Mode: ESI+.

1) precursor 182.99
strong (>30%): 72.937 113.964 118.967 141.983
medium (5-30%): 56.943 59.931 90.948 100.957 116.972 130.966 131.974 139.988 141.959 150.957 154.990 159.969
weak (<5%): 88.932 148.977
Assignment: Reads as inorganic or metal-containing ion. Eluted at 5.9 min.

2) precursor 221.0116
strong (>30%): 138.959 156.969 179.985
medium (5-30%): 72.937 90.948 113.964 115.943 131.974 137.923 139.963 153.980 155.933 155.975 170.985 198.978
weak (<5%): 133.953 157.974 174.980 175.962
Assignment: Reads as inorganic or metal-containing ion. Eluted at 5.9 min.

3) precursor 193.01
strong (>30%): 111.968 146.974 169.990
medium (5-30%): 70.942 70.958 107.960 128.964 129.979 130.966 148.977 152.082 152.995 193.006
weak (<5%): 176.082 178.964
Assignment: Reads as inorganic or metal-containing ion. Eluted at 5.9 min.

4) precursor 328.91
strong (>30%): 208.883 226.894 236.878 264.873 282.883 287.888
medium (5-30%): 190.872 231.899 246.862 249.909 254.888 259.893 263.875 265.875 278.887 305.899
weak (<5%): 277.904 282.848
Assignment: Reads as inorganic or metal-containing ion. Eluted at 5.9 min.

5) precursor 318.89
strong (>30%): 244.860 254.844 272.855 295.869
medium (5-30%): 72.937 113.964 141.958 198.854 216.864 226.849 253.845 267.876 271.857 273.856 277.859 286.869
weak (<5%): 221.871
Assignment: Reads as inorganic or metal-containing ion. Eluted at 6.0 min.

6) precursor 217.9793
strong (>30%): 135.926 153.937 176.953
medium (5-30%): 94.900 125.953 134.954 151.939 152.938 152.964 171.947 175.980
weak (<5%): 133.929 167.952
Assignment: Reads as inorganic or metal-containing ion. Eluted at 6.0 min.

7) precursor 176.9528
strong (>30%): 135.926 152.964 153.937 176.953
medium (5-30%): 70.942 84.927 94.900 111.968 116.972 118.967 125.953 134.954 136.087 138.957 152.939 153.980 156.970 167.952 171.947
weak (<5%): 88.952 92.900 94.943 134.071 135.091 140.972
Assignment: Reads as inorganic or metal-containing ion. Eluted at 6.0 min.

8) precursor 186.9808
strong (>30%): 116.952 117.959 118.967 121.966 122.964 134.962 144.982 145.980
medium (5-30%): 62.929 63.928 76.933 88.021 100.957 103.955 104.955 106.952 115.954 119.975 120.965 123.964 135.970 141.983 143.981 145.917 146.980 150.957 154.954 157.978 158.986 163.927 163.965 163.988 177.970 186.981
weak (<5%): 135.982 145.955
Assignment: Reads as inorganic or metal-containing ion. Eluted at 6.0 min.

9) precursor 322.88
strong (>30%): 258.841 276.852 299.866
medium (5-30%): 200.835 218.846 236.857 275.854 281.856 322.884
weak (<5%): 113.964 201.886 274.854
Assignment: Reads as inorganic or metal-containing ion. Eluted at 6.0 min.

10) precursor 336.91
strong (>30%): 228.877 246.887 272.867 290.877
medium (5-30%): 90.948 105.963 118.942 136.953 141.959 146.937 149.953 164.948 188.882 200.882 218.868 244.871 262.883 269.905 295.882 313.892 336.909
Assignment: Reads as inorganic or metal-containing ion. Eluted at 6.0 min.

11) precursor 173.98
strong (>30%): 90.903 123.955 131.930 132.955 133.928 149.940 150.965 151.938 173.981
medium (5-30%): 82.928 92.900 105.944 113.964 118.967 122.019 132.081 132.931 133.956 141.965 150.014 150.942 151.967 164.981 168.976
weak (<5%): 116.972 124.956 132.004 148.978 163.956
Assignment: Reads as inorganic or metal-containing ion. Eluted at 6.0 min.

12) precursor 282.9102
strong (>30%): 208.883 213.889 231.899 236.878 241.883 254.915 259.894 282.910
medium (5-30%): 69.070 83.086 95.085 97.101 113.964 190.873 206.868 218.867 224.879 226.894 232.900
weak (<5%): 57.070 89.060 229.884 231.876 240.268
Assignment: Reads as inorganic or metal-containing ion. Eluted at 6.0 min.

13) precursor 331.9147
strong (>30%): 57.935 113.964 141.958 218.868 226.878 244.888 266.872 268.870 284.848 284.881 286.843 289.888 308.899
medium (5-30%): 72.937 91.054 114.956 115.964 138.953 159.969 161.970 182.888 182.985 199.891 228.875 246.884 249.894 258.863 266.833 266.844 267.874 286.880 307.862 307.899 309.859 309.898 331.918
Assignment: Reads as inorganic or metal-containing ion. Eluted at 6.0 min.

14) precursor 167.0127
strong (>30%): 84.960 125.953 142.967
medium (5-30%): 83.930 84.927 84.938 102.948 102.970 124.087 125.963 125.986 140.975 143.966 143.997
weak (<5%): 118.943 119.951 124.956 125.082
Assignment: Reads as inorganic or metal-containing ion. Eluted at 6.1 min.

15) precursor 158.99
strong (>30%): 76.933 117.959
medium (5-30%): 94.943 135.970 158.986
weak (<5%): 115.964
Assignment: Reads as inorganic or metal-containing ion. Eluted at 6.1 min.

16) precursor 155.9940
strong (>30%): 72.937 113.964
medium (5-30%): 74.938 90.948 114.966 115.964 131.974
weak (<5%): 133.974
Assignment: Reads as inorganic or metal-containing ion. Eluted at 6.1 min.

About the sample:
Mass spectrometer: Q Exactive
Run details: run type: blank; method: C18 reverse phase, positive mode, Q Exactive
Study: ONR Primary - plasma
MassIVE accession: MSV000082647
